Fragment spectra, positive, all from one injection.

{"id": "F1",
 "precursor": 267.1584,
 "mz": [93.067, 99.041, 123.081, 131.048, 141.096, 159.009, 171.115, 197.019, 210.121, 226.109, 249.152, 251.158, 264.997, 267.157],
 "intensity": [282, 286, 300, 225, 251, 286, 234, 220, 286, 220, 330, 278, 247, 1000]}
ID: Tentative composition C13H24NaO4+. A better scan would help confirm this. Eluted at 3.8 min.

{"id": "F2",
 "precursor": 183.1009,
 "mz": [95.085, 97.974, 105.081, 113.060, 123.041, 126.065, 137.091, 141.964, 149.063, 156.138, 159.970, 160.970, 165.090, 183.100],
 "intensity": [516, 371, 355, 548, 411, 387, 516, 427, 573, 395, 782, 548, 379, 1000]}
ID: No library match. No formula scored well. Precursor loses H2O to 165.090. Fragments with one fitting formula: 113.060 C6H9O2+, 95.085 C7H11+. Eluted at 3.8 min.

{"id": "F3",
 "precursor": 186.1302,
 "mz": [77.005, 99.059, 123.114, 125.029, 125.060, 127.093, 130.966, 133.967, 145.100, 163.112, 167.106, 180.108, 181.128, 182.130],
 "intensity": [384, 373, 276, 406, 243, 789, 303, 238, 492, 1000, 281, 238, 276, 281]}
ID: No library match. No formula scored well. Eluted at 3.9 min.

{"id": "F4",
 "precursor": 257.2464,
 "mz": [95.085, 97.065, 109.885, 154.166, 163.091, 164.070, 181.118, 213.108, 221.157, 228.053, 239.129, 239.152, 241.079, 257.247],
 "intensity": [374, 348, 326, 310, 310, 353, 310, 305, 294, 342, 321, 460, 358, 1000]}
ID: Tentative composition C16H33O2+. A better scan would help confirm this. Some main peaks are unassigned, so the spectrum may be mixed. Eluted at 4.0 min.

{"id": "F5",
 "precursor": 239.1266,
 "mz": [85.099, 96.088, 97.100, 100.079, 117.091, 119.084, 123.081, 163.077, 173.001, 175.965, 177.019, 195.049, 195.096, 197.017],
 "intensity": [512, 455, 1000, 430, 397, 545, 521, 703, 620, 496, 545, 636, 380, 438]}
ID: Composition C13H19O4+; not identified further. A better scan would help confirm this. Some main peaks are unassigned, so the spectrum may be mixed. Eluted at 4.0 min.

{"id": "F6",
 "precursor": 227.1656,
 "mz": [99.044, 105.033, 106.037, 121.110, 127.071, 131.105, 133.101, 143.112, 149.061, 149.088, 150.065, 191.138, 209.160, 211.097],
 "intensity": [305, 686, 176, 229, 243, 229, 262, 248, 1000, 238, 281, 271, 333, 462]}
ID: Tentative composition C13H23O3+. A better scan would help confirm this. Some main peaks are unassigned, so the spectrum may be mixed. Eluted at 4.1 min.

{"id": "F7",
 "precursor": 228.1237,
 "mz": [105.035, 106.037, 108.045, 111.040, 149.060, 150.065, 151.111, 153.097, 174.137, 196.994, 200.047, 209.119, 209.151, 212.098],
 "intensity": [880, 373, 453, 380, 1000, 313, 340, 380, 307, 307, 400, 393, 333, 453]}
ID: Tentative composition C11H18NO4+. Some main peaks are unassigned, so the spectrum may be mixed. Eluted at 4.1 min.

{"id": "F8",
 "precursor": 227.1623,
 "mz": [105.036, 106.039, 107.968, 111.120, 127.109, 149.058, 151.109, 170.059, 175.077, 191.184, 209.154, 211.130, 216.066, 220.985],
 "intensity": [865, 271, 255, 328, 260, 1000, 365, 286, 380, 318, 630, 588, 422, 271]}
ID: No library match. No formula scored well. Precursor loses HCl to 191.184. Eluted at 4.1 min.

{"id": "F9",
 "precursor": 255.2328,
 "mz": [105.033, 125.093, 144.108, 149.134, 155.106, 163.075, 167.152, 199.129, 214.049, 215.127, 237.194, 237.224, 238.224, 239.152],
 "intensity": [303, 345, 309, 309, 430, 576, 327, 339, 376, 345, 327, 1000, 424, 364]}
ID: Tentative composition C16H31O2+. This spectrum alone may not be enough to confirm it. Some main peaks are unassigned, so the spectrum may be mixed. Eluted at 4.2 min.

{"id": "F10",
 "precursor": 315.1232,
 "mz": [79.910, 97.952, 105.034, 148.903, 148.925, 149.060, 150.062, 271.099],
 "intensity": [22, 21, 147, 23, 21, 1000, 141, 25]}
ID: Likely formula C18H18O5 ([M+H]+, ion C18H19O5+). A better scan would help confirm this. Estimated probability 0.83. Eluted at 4.3 min.
Fragment ions: 105.034: C7H5O+ | 149.060: C9H9O2+
Ranked candidates for C18H18O5 [M+H]+: Diethylene glycol dibenzoate, O=C(OCCOCCOC(=O)c1ccccc1)c1ccccc1 (0.29) | other (0.71)

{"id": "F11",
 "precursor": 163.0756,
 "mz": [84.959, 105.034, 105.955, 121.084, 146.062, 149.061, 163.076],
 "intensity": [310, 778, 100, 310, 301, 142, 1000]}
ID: Composition C10H11O2+; not identified further. May be an in-source fragment. Eluted at 4.3 min.

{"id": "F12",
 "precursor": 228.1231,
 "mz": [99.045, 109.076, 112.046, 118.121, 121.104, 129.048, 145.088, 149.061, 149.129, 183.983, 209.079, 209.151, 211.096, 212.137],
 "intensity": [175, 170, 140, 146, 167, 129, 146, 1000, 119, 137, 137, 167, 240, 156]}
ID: Tentative composition C11H18NO4+. Eluted at 4.4 min.

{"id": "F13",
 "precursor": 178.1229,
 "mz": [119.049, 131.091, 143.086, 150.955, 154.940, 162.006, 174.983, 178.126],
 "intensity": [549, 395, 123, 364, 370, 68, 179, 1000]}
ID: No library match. No formula scored well. Precursor loses H2O + NH3 to 143.086, C3H9N to 119.049. Eluted at 4.4 min.

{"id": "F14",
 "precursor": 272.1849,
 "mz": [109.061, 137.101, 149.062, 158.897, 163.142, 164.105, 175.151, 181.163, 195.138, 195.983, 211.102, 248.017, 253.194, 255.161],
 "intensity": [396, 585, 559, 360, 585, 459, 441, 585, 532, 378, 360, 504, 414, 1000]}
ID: Tentative composition C14H26NO4+. A better scan would help confirm this. Some main peaks are unassigned, so the spectrum may be mixed. Eluted at 4.6 min.

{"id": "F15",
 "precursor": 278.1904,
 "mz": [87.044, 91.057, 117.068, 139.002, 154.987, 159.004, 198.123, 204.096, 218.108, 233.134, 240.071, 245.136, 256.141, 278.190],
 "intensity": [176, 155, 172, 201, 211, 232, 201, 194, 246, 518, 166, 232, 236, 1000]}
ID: Tentative composition C20H24N+. Eluted at 4.7 min.

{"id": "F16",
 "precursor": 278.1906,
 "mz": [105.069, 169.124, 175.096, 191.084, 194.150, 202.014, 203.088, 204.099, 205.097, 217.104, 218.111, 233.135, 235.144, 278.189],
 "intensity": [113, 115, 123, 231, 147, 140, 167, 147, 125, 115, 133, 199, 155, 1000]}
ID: Composition C20H24N+; not identified further. Some main peaks are unassigned, so the spectrum may be mixed. Eluted at 4.7 min.

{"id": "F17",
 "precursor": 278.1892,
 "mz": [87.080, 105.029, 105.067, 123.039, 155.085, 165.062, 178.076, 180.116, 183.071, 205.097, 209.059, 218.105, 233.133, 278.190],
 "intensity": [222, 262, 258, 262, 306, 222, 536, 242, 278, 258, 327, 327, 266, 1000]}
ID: Composition C20H24N+; not identified further. A better scan would help confirm this. Some main peaks are unassigned, so the spectrum may be mixed. Eluted at 4.8 min.

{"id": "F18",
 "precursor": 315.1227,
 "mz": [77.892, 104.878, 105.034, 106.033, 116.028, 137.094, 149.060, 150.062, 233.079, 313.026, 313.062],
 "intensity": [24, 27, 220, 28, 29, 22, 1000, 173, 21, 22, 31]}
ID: [M+H]+ of C18H18O5; a weak lead is Diethylene glycol dibenzoate, O=C(OCCOCCOC(=O)c1ccccc1)c1ccccc1 or something close to it. A better scan would help confirm this. Estimated probability 0.53. Eluted at 4.8 min.
Fragment ions: 105.034: C7H5O+ | 149.060: C9H9O2+
Ranked candidates for C18H18O5 [M+H]+: Diethylene glycol dibenzoate, O=C(OCCOCCOC(=O)c1ccccc1)c1ccccc1 (0.35) | other (0.65)

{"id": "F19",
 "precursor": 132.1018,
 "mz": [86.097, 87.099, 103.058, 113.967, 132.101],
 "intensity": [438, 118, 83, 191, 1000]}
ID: [M+H]+ of C6H13NO2; a weak lead is Leucine, CC(C)CC(N)C(=O)O or something close to it. Estimated probability 0.61. Eluted at 4.9 min.
Fragment ions: 86.097: C5H12N+ loss of CH2O2 | 132.101: C6H14NO2+ (precursor)
Ranked candidates for C6H13NO2 [M+H]+: Leucine, CC(C)CC(N)C(=O)O (0.61) | Isoleucine, CCC(C)C(N)C(=O)O (0.07) | other (0.32)

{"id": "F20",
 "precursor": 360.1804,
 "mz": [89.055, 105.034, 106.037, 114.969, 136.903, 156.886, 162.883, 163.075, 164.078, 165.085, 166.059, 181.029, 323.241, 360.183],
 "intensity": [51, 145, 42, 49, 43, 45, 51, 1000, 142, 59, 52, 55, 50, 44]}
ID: Tentative composition C20H26NO5+. A better scan would help confirm this. Estimated probability 0.88. Eluted at 4.9 min.
Fragment ions: 105.034: C7H5O+ | 163.075: C10H11O2+ | 360.183: C20H26NO5+ (precursor)

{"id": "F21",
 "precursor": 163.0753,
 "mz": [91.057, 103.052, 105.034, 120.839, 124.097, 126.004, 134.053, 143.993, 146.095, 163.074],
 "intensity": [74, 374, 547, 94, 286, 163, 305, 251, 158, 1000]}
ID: Likely formula C10H10O2 ([M+H]+, ion C10H11O2+). Eluted at 4.9 min.

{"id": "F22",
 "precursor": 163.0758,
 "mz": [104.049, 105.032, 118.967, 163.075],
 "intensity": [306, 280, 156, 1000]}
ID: Composition C10H11O2+; not identified further. A better scan would help confirm this. Eluted at 4.9 min.

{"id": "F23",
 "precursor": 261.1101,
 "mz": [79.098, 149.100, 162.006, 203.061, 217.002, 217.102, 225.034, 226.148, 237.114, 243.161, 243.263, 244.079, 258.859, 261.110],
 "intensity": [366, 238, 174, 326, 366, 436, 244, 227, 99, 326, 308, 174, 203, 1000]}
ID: Tentative composition C13H18NaO4+. A better scan would help confirm this. Some main peaks are unassigned, so the spectrum may be mixed. Eluted at 5.0 min.

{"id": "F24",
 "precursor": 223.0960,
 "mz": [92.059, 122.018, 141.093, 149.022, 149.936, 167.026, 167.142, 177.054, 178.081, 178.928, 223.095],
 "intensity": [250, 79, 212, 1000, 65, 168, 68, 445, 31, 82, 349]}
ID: [M+H]+ of C12H14O4; best candidate, uncertain: Diethyl phthalate, CCOC(=O)c1ccccc1C(=O)OCC. Eluted at 5.1 min.

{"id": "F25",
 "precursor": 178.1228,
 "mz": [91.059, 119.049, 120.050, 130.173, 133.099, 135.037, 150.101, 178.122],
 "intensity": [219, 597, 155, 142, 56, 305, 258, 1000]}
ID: Composition C11H16NO+; not identified further. Eluted at 5.3 min.

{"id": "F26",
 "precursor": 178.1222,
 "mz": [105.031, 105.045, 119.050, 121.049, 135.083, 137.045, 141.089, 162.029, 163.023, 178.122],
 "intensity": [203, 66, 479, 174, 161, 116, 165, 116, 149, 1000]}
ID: Composition C11H16NO+; not identified further. A better scan would help confirm this. Eluted at 5.4 min.

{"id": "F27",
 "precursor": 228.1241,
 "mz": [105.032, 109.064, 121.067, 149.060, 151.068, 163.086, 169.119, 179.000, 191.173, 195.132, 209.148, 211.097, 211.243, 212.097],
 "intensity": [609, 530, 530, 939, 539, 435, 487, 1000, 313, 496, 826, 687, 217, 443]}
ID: Composition C11H18NO4+; not identified further. A better scan would help confirm this. Some main peaks are unassigned, so the spectrum may be mixed. Eluted at 5.4 min.

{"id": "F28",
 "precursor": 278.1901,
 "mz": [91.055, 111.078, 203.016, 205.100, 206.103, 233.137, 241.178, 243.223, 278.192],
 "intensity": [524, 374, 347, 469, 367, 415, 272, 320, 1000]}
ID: Tentative composition C20H24N+. Eluted at 5.6 min.

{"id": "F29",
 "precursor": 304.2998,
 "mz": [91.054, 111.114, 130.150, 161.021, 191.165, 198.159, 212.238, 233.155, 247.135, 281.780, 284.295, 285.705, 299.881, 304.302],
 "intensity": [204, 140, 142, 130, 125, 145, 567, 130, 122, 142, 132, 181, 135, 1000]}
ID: Composition C21H38N+; not identified further. Eluted at 5.8 min.

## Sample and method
Sample origin: Homo sapiens
Instrument: maXis
Preparation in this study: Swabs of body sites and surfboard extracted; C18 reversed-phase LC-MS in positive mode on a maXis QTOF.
Material: surfboard surface swab
Method: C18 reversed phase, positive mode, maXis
Study: Surferbiome Ireland
Keywords: surfer, american gut
